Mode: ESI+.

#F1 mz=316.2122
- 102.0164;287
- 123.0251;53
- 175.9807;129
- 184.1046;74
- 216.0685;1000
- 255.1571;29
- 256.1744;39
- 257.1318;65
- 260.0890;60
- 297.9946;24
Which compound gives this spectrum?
The ion is C16H30NO5+. This scan alone may not settle the call. Much of the strong signal is not assigned to this ion. tR 3.1 min.

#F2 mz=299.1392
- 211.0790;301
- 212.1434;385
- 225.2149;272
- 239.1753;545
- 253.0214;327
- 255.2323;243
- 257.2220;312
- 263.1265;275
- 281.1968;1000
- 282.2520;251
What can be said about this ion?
Best ion formula, uncertain: C17H19N2O3+. This scan alone may not settle the call. Much of the strong signal is not assigned to this ion. tR 3.1 min.

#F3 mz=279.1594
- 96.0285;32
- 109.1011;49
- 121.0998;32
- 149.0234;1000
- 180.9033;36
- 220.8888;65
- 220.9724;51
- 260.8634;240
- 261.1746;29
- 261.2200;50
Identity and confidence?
Ion C16H23O4+, likely [M+H]+ of C16H22O4; structure open. Likely class: Benzene and substituted derivatives. tR 3.2 min.
Possible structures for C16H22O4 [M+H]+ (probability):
- 30% Dibutyl phthalate, CCCCOC(=O)c1ccccc1C(=O)OCCCC
- 11% MEHP, CCCCC(CC)COC(=O)c1ccccc1C(=O)O
- 10% Diisobutyl phthalate, CC(C)COC(=O)c1ccccc1C(=O)OCC(C)C
- 6% Octyl hydrogen phthalate, CCCCCCCCOC(=O)c1ccccc1C(=O)O
- 43% other
Annotated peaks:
- 149.0234 C8H5O3+
- 109.1011 C8H13+

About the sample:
Mass spectrometer: LTQ Velos ETD
Run type: pooled QC
Method: LC-MS/MS lipidomics positive mode
Dataset: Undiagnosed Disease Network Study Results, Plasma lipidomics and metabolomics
